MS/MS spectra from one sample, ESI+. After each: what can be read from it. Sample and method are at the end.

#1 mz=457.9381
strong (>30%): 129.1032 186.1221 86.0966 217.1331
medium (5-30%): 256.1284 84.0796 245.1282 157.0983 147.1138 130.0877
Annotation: Low-mass fragments fit 86.0966 C5H12N+. Possible markers: 86.0966 (leucine or isoleucine immonium). RT 3.2 min.

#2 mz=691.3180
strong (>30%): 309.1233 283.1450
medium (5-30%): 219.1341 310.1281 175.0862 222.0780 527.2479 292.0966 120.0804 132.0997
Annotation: Tentative composition C33H47N4O12+. (p = 0.71). RT 3.2 min.
Peaks: m/z 120.0804 C8H10N+ | m/z 175.0862 C10H11N2O+ | m/z 219.1341 C9H19N2O4+ | m/z 222.0780 C14H10N2O+• | m/z 283.1450 C17H19N2O2+ | m/z 292.0966 C18H14NO3+ | m/z 309.1233 C18H17N2O3+

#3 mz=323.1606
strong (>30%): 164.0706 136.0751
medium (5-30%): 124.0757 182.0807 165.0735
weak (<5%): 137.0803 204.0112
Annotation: Tentative composition C16H23N2O5+. (p = 0.51). RT 3.3 min.
Peaks: m/z 124.0757 C7H10NO+ loss of C9H13NO4 | m/z 136.0751 C8H10NO+ loss of C8H13NO4 | m/z 164.0706 C9H10NO2+ loss of C7H13NO3 | m/z 182.0807 C9H12NO3+ loss of C7H11NO2

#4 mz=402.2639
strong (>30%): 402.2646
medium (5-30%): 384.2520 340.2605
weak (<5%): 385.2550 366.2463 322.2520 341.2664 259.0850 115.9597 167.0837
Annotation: Tentative composition C24H36NO4+. This scan alone may not settle the call. RT 3.6 min.

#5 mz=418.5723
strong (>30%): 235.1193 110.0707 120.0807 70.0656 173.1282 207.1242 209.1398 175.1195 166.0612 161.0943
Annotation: Low-mass fragments fit 120.0807 C8H10N+, 110.0707 C5H8N3+, 70.0656 C4H8N+. Possible markers: 120.0807 (phenylalanine immonium), 110.0707 (histidine immonium), 70.0656 (proline immonium). RT 3.6 min.

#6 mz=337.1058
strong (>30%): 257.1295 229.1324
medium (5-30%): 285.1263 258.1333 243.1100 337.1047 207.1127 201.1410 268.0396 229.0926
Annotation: Reads as siloxane background ion. This scan alone may not settle the call. (p = 0.88). RT 4.0 min.

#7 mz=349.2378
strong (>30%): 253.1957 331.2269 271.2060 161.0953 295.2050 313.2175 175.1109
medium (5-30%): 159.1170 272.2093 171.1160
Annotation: Tentatively Alfadolone, CC12CC(=O)C3C(CCC4CC(O)CCC43C)C1CCC2C(=O)CO (C21H32O4, [M+H]+). Class: Steroids and steroid derivatives. (p = 0.51). RT 4.4 min.
Ranked candidates for C21H32O4 [M+H]+: Alfadolone, CC12CC(=O)C3C(CCC4CC(O)CCC43C)C1CCC2C(=O)CO, p=51% | CC(=O)C1(O)CCC2C3CCC4CC(O)CCC4(C)C3C(=O)CC21C, p=19% | CC12CCC3C(CCC4=CC(=O)CC(O)C43C)C1CCC2C(O)CO, p=5% | CC(=O)C1CCC2C3CCC4CC(O)C(O)CC4(C)C3C(=O)CC12C, p=3% | something else, p=22%
Peaks: m/z 159.1170 C12H15+ loss of C9H18O4 | m/z 161.0953 C11H13O+ loss of C10H20O3 | m/z 171.1160 C13H15+ loss of C8H18O4 | m/z 175.1109 C12H15O+ loss of C9H18O3 | m/z 253.1957 C19H25+ loss of C2H8O4 | m/z 271.2060 C19H27O+ loss of C2H6O3 | m/z 295.2050 C21H27O+ loss of 3 H2O | m/z 313.2175 C21H29O2+ loss of 2 H2O | m/z 331.2269 C21H31O3+ loss of H2O

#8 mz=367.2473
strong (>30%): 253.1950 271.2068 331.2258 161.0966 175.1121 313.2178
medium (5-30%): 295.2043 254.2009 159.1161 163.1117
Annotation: Tentatively Cortolone, CC12CCC(O)CC1CCC1C2C(=O)CC2(C)C1CCC2(O)C(O)CO (C21H34O5, [M+H]+). Class: Steroids and steroid derivatives. (p = 0.55). RT 4.4 min.
Ranked candidates for C21H34O5 [M+H]+: Cortolone, CC12CCC(O)CC1CCC1C2C(=O)CC2(C)C1CCC2(O)C(O)CO, p=55% | something else, p=45%
Peaks: m/z 159.1161 C12H15+ | m/z 161.0966 C11H13O+ | m/z 163.1117 C11H15O+ | m/z 175.1121 C12H15O+ loss of C9H20O4 | m/z 253.1950 C19H25+ loss of C2H10O5 | m/z 271.2068 C19H27O+ loss of C2H8O4 | m/z 295.2043 C21H27O+ loss of H8O4 | m/z 313.2178 C21H29O2+ loss of 3 H2O | m/z 331.2258 C21H31O3+ loss of 2 H2O

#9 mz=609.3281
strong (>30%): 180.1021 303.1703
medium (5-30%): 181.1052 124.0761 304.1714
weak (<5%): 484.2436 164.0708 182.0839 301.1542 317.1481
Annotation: Ion C33H45N4O7+, likely [M+H]+ of C33H44N4O7; structure open. (p = 0.87). RT 4.5 min.
Ranked candidates for C33H44N4O7 [M+H]+: CCC1=C(C)C(Cc2[nH]c(Cc3[nH]c(CC4NC(=O)C(C)=C4CCO)c(C)c3CCC(=O)O)c(CCC(=O)O)c2C)NC1=O, p=30% | CC=C1C(=O)NC(Cc2[nH]c(Cc3[nH]c(=CC4NC(=O)C(C)C4CC)c(=CO)c3CCC(=O)O)c(CCC(=O)O)c2C)C1C, p=4% | CCC1C(=O)NC(Cc2[nH]c(Cc3[nH]c(C=C4NC(=O)C(C)C4CC)c(C)c3CCC(=O)O)c(CCC(=O)O)c2C)C1=CO, p=4% | something else, p=62%
Peaks: m/z 124.0761 C7H10NO+ | m/z 180.1021 C10H14NO2+ | m/z 303.1703 C17H23N2O3+ | m/z 484.2436 C26H34N3O6+ loss of C7H11NO

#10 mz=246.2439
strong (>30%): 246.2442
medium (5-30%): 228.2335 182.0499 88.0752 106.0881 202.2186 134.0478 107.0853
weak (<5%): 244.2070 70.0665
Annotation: Tentative composition C14H32NO2+. This scan alone may not settle the call. RT 4.6 min.

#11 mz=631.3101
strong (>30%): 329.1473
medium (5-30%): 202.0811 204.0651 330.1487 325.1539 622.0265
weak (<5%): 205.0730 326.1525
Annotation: Ion C33H44N4NaO7+, likely [M+Na]+ of C33H44N4O7; structure open. Class: Tetrapyrroles and derivatives. Another ion of the same compound would help confirm this. (p = 0.80). RT 4.6 min.
Peaks: m/z 204.0651 C11H10NO3+

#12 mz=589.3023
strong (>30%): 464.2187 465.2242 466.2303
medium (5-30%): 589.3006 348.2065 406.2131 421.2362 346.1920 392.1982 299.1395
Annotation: Ion C33H41N4O6+, likely [M+H]+ of C33H40N4O6; structure open. Class: Tetrapyrroles and derivatives. (p = 0.87). RT 4.7 min.
Ranked candidates for C33H40N4O6 [M+H]+: CC=C1C(=CC2=NC(=Cc3[nH]c(CC4NC(=O)C(CC)=C4C)c(C)c3CCC(=O)O)C(CCC(=O)O)=C2C)NC(=O)C1C (in silico), p=13% | something else, p=87%
Peaks: m/z 299.1395 C17H19N2O3+ | m/z 346.1920 C22H24N3O+ | m/z 348.2065 C22H26N3O+ | m/z 392.1982 C23H26N3O3+ loss of C10H15NO3 | m/z 406.2131 C24H28N3O3+ loss of C9H13NO3 | m/z 464.2187 C26H30N3O5+ loss of C7H11NO | m/z 465.2242 C26H31N3O5+• | m/z 589.3006 precursor

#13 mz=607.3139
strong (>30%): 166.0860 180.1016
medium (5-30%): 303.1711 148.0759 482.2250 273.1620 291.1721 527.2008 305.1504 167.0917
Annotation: Tentative composition C33H43N4O7+. Class: Tetrapyrroles and derivatives. (p = 0.88). RT 4.8 min.
Peaks: m/z 148.0759 C9H10NO+ | m/z 166.0860 C9H12NO2+ | m/z 180.1016 C10H14NO2+ | m/z 291.1721 C19H21N3+• | m/z 303.1711 C17H23N2O3+ | m/z 305.1504 C16H21N2O4+

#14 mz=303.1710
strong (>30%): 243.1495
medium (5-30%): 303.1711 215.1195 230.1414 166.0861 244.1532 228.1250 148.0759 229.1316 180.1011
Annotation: [M+H]+ of C17H22N2O3; a weak lead is CCC1=C(C)C(=O)NC1=Cc1[nH]c(C)c(CCC(=O)O)c1C or something close to it. Class: Tetrapyrroles and derivatives. (p = 0.52). RT 4.9 min.
Ranked candidates for C17H22N2O3 [M+H]+: CCC1=C(C)C(=O)NC1=Cc1[nH]c(C)c(CCC(=O)O)c1C, p=20% | CCC1=C(CC)C(=Cc2[nH]cc(CCC(=O)O)c2C)NC1=O, p=4% | CCC1=C(C)C(=O)NC1=Cc1cc(C)c(CCCC(=O)O)[nH]1, p=3% | something else, p=73%
Peaks: m/z 148.0759 C9H10NO+ loss of C8H13NO2 | m/z 166.0861 C9H12NO2+ loss of C8H11NO | m/z 180.1011 C10H14NO2+ loss of C7H9NO | m/z 230.1414 C14H18N2O+• | m/z 243.1495 C15H19N2O+ loss of C2H4O2 | m/z 303.1711 precursor

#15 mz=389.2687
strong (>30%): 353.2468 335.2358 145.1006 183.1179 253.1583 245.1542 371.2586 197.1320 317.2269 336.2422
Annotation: The ion is C24H37O4+. Class: Steroids and steroid derivatives. This scan alone may not settle the call. (p = 0.98). RT 5.0 min.
Peaks: m/z 145.1006 C11H13+ | m/z 197.1320 C15H17+ loss of C9H20O4 | m/z 245.1542 C16H21O2+ loss of C8H16O2 | m/z 317.2269 C24H29+ loss of H8O4 | m/z 335.2358 C24H31O+ loss of 3 H2O | m/z 353.2468 C24H33O2+ loss of 2 H2O | m/z 371.2586 C24H35O3+ loss of H2O

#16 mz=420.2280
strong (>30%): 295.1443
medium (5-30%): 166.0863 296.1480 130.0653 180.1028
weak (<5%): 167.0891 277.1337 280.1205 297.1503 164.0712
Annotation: Tentative composition C25H30N3O3+. (p = 0.61). RT 5.1 min.
Peaks: m/z 130.0653 C9H8N+ | m/z 166.0863 C9H12NO2+ | m/z 180.1028 C10H14NO2+ | m/z 295.1443 C18H19N2O2+ loss of C7H11NO

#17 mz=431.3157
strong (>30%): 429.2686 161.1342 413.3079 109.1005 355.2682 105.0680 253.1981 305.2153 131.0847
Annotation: Tentative composition C27H43O4+. RT 5.4 min.

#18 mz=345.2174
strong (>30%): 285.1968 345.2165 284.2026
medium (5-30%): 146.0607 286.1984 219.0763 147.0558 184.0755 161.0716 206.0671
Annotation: Ion C20H29N2O3+, likely [M+H]+ of C20H28N2O3; structure open. (p = 0.85). RT 5.4 min.
Peaks: m/z 146.0607 C9H8NO+ loss of C11H21NO2 | m/z 147.0558 C8H7N2O+ loss of C12H22O2 | m/z 161.0716 C9H9N2O+ loss of C11H20O2 | m/z 184.0755 C12H10NO+ loss of C8H19NO2 | m/z 219.0763 C11H11N2O3+ loss of C9H18 | m/z 285.1968 C18H25N2O+ loss of C2H4O2 | m/z 345.2165 precursor

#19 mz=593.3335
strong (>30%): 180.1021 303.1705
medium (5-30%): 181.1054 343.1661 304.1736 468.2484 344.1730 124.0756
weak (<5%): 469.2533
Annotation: Tentatively Urobilinogen, CCC1=C(C)C(Cc2[nH]c(Cc3[nH]c(CC4NC(=O)C(C)=C4CC)c(C)c3CCC(=O)O)c(CCC(=O)O)c2C)NC1=O (C33H44N4O6, [M+H]+). Class: Tetrapyrroles and derivatives. (p = 0.65). RT 5.4 min.
Ranked candidates for C33H44N4O6 [M+H]+: Urobilinogen, CCC1=C(C)C(Cc2[nH]c(Cc3[nH]c(CC4NC(=O)C(C)=C4CC)c(C)c3CCC(=O)O)c(CCC(=O)O)c2C)NC1=O, p=65% | CCC1=C(C)C(Cc2[nH]c(Cc3[nH]c(CC4NC(=O)C(CC)=C4C)c(C)c3CCC(=O)O)c(CCC(=O)O)c2C)NC1=O, p=6% | something else, p=29%
Peaks: m/z 124.0756 C7H10NO+ | m/z 180.1021 C10H14NO2+ | m/z 303.1705 C17H23N2O3+ | m/z 343.1661 C19H23N2O4+ | m/z 468.2484 C26H34N3O5+ loss of C7H11NO

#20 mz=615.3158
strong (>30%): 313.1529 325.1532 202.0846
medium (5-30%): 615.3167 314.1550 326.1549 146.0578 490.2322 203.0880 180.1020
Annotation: [M+Na]+ of C33H44N4O6, probably Urobilinogen, CCC1=C(C)C(Cc2[nH]c(Cc3[nH]c(CC4NC(=O)C(C)=C4CC)c(C)c3CCC(=O)O)c(CCC(=O)O)c2C)NC1=O. Class: Tetrapyrroles and derivatives. (p = 0.72). RT 5.5 min.
Ranked candidates for C33H44N4O6 [M+Na]+: Urobilinogen, CCC1=C(C)C(Cc2[nH]c(Cc3[nH]c(CC4NC(=O)C(C)=C4CC)c(C)c3CCC(=O)O)c(CCC(=O)O)c2C)NC1=O, p=72% | CCC1=C(C)C(Cc2[nH]c(Cc3[nH]c(CC4NC(=O)C(CC)=C4C)c(C)c3CCC(=O)O)c(CCC(=O)O)c2C)NC1=O, p=8% | something else, p=20%
Peaks: m/z 146.0578 C7H9NNaO+ | m/z 180.1020 C10H14NO2+ | m/z 202.0846 C10H13NNaO2+ | m/z 313.1529 C16H22N2NaO3+ | m/z 325.1532 C17H22N2NaO3+ | m/z 615.3167 precursor

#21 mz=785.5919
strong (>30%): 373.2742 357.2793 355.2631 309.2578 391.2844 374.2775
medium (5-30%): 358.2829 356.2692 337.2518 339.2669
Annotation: Tentative composition C48H81O8+. (p = 0.58). RT 5.7 min.
Peaks: m/z 309.2578 C23H33+ | m/z 337.2518 C24H33O+ | m/z 339.2669 C24H35O+ | m/z 355.2631 C24H35O2+ | m/z 357.2793 C24H37O2+ | m/z 373.2742 C24H37O3+ | m/z 391.2844 C24H39O4+

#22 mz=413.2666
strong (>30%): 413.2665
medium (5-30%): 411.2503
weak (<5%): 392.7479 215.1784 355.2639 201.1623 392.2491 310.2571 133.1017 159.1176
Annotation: The ion is C24H38NaO4+. This scan alone may not settle the call. RT 5.8 min.

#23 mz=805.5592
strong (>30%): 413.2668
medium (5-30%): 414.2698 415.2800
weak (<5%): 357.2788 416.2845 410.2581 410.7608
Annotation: [M+Na]+ of C48H78O8; a weak lead is CC(CCC(=O)O)C1CCC2C3C(O)CC4CC(OC(=O)CCC(C)C5CCC6C7C(O)CC8CC(O)CCC8(C)C7CC(O)C56C)CCC4(C)C3CCC12C or something close to it. Another ion of the same compound would help confirm this. (p = 0.51). RT 6.1 min.
Peaks: m/z 357.2788 C24H37O2+

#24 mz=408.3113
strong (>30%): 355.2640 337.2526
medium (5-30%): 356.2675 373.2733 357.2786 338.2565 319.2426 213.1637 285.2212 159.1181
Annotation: [M+NH4]+ of C24H38O4; a weak lead is 7alpha-hydroxy-3-oxo-5beta-cholan-24-oate, CC(CCC(=O)O)C1CCC2C3C(O)CC4CC(=O)CCC4(C)C3CCC12C or something close to it. Class: Steroids and steroid derivatives. (p = 0.68). RT 6.1 min.
Ranked candidates for C24H38O4 [M+NH4]+: 7alpha-hydroxy-3-oxo-5beta-cholan-24-oate, CC(CCC(=O)O)C1CCC2C3C(O)CC4CC(=O)CCC4(C)C3CCC12C, p=41% | 12alpha-hydroxy-3-oxo-5beta-cholan-24-oate, CC(CCC(=O)O)C1CCC2C3CCC4CC(=O)CCC4(C)C3CC(O)C12C, p=24% | 3beta-Hydroxy-11-oxo-5beta-cholan-24-oic Acid, CC(CCC(=O)O)C1CCC2C3CCC4CC(O)CCC4(C)C3C(=O)CC12C, p=6% | CC(CCC(=O)O)C1CCC2C3CC(=O)C4CC(O)CCC4(C)C3CCC12C, p=5% | something else, p=24%
Peaks: m/z 213.1637 C16H21+ loss of C8H21NO4 | m/z 319.2426 C24H31+ loss of H11NO4 | m/z 337.2526 C24H33O+ loss of H9NO3 | m/z 355.2640 C24H35O2+ loss of 2 H2O + NH3 | m/z 373.2733 C24H37O3+ loss of H2O + NH3

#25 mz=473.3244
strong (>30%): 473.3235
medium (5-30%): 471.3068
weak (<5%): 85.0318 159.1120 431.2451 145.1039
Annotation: Tentative composition C27H46NaO5+. RT 6.2 min.

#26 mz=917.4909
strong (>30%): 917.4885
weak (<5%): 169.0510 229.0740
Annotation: Tentative composition C47H74NaO16+. Another ion of the same compound would help confirm this. RT 6.3 min.

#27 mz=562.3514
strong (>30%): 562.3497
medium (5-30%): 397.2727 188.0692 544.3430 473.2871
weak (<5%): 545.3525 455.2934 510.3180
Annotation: [M+Na]+ of C33H49NO5; probably Phenylalanine conjugated chenodeoxycholic acid, CC(CCC(=O)NC(Cc1ccccc1)C(=O)O)C1CCC2C3C(O)CC4CC(O)CCC4(C)C3CCC12C or a near isomer. Class: Steroids and steroid derivatives. This scan alone may not settle the call. (p = 0.89). RT 6.4 min.
Ranked candidates for C33H49NO5 [M+Na]+: Phe-DCA, CC(CCC(=O)NC(Cc1ccccc1)C(=O)O)C1CCC2C3CCC4CC(O)CCC4(C)C3CC(O)C12C, p=19% | CC(CCC(=O)NC(Cc1ccccc1)C(=O)O)C1CCC2C3C(O)CC4CCCCC4(C)C3CC(O)C12C (in silico), p=4% | Phenylalanine conjugated chenodeoxycholic acid, CC(CCC(=O)NC(Cc1ccccc1)C(=O)O)C1CCC2C3C(O)CC4CC(O)CCC4(C)C3CCC12C, p=3% | something else, p=74%
Peaks: m/z 188.0692 C9H11NNaO2+ | m/z 510.3180 C29H45NNaO5+ loss of C4H4 | m/z 562.3497 precursor

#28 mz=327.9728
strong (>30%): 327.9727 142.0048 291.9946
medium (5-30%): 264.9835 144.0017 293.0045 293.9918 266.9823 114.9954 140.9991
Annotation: Ion C9H6Cl2F6NO+, likely [M+H]+ of C9H5Cl2F6NO; structure open. (p = 0.89). RT 6.4 min.
Ranked candidates for C9H5Cl2F6NO [M+H]+: 2,5-dichloro-4-(1,1,2,3,3,3-hexafluoropropoxy)aniline, Nc1cc(Cl)c(OC(F)(F)C(F)C(F)(F)F)cc1Cl, p=48% | Nc1c(Cl)cc(OC(F)(F)C(F)C(F)(F)F)cc1Cl (in silico), p=3% | something else, p=49%
Peaks: m/z 114.9954 C5H4ClO+ | m/z 142.0048 C6H5ClNO+ loss of C3HClF6 | m/z 291.9946 C9H5ClF6NO+ loss of HCl | m/z 293.0045 C9H6ClF6NO+• | m/z 327.9727 precursor

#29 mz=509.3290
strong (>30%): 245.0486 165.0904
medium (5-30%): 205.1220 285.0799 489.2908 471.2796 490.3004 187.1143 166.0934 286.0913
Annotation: Ion C29H49O5S+, likely [M+H]+ of C29H48O5S; structure open. (p = 0.86). RT 6.6 min.
Ranked candidates for C29H48O5S [M+H]+: Cc1c(C)c2c(c(C)c1OS(=O)(=O)O)CCC(C)(C=CCC(C)CCCC(C)CCCC(C)C)O2 (in silico), p=10% | something else, p=90%
Peaks: m/z 165.0904 C10H13O2+ | m/z 187.1143 C10H19OS+ | m/z 205.1220 C13H17O2+ | m/z 245.0486 C10H13O5S+ | m/z 285.0799 C13H17O5S+

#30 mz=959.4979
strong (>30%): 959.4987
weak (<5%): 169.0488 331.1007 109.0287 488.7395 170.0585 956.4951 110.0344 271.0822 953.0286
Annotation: Ion C49H76NaO17+, likely [M+Na]+ of C49H76O17; structure open. Another ion of the same compound would help confirm this. (p = 0.82). RT 6.7 min.
Peaks: m/z 109.0287 C6H5O2+ | m/z 169.0488 C8H9O4+ | m/z 271.0822 C12H15O7+ | m/z 331.1007 C12H20NaO9+ | m/z 959.4987 precursor

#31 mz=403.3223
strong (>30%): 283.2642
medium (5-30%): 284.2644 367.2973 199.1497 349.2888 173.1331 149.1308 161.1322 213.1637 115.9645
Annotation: Low-mass fragments fit 173.1331 C13H17+, 161.1322 C12H17+. Tentative formulas, best first: C26H43O3+, score 0.23. RT 6.8 min.

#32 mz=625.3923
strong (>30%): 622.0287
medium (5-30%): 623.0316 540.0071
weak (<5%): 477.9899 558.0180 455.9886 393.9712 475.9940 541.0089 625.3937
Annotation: Tentative composition C34H57O10+. This spectrum alone may not be enough to confirm it. Much of the strong signal is not assigned to this ion. RT 6.8 min.

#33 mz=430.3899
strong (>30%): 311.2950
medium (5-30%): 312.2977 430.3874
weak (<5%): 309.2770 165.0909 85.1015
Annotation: The ion is C25H52NO4+. This scan alone may not settle the call. (p = 0.94). RT 7.4 min.
Peaks: m/z 311.2950 C20H39O2+ loss of C5H13NO2 | m/z 430.3874 precursor

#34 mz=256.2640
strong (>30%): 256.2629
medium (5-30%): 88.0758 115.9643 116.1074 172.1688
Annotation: [M+H]+ of C16H33NO; a weak lead is N-hexyldecanamide, CCCCCCCCCC(=O)NCCCCCC or something close to it. (p = 0.51). RT 7.9 min.
Ranked candidates for C16H33NO [M+H]+: N-hexyldecanamide, CCCCCCCCCC(=O)NCCCCCC, p=40% | N-dodecylbutanamide, CCCCCCCCCCCCNC(=O)CCC, p=4% | something else, p=56%
Peaks: m/z 88.0758 C4H10NO+ loss of C12H24 | m/z 116.1074 C6H14NO+ loss of C10H20 | m/z 172.1688 C10H22NO+ loss of C6H12 | m/z 256.2629 precursor

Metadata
Sample origin: Acinonyx jubatus
Acquired on: maXis
Preparation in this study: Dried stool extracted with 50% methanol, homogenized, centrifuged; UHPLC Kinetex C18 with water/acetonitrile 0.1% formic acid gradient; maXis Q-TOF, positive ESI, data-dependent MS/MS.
Sample metadata: material: feces; time: day 6 of diet change; health: healthy
Dataset: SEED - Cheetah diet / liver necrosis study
